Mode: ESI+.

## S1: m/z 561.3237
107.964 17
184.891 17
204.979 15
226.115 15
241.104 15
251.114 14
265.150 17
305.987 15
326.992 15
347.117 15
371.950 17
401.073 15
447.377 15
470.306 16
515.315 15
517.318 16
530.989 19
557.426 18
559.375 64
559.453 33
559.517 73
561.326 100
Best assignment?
Losses from the precursor: CH2O2 to 515.315. tR 681 s.

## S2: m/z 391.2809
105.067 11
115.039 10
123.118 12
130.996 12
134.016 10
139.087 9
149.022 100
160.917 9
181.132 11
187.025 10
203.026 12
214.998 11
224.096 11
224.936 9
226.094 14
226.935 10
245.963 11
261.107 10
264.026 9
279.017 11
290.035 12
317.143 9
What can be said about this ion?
Fragments with one fitting formula: 139.087 C7H11N2O+, 115.039 C5H7O3+. tR 327 s.

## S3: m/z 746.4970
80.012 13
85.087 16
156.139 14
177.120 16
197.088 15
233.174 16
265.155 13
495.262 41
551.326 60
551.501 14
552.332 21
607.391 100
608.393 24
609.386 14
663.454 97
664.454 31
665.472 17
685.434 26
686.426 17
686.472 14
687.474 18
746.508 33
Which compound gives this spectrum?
Losses from the precursor: C2H4O2 to 686.472. tR 580 s.

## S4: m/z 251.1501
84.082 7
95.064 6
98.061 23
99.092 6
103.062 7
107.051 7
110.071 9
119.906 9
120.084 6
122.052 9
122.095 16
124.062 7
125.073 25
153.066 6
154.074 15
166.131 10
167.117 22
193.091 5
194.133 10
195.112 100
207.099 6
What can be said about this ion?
Ion formula probably C12H19N4O2+. tR 56 s.
Peak formulas, by exact mass: 84.082 C5H10N+; 98.061 C5H8NO+; 99.092 C5H11N2+; 110.071 C5H8N3+; 122.095 C8H12N+; 153.066 C7H9N2O2+; 167.117 C9H15N2O+; 195.112 C10H15N2O2+

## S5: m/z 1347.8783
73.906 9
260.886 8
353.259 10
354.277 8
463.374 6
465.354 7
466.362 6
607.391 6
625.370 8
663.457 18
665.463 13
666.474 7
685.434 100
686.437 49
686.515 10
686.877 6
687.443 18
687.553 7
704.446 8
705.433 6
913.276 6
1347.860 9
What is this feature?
Ion formula probably C84H126NaO8P2+. Another ion of the same compound would help confirm this. Much of the strong signal is not assigned to this ion. tR 511 s.

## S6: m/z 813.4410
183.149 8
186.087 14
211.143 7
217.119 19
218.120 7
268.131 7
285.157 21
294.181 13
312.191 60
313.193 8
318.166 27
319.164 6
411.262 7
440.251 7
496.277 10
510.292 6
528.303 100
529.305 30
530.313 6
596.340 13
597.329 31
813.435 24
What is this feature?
Likely formula C36H60N8O13 ([M+H]+, ion C36H61N8O13+). tR 192 s.
Peak formulas, by exact mass: 183.149 C10H19N2O+; 186.087 C7H12N3O3+; 211.143 C11H19N2O2+; 294.181 C15H24N3O3+; 813.435 C36H61N8O13+ precursor

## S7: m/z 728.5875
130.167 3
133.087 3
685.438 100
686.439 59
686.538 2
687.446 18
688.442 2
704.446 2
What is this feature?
Ion formula probably C38H82NO11+. Much of the strong signal is not assigned to this ion. tR 601 s.

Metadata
Study organism: Homo sapiens
MS platform: maXis
Preparation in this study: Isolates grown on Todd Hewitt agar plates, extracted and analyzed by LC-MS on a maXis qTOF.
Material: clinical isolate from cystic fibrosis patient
Medium: Todd Hewitt agar
Study: CF Strains Todd Hewitt Agar
MassIVE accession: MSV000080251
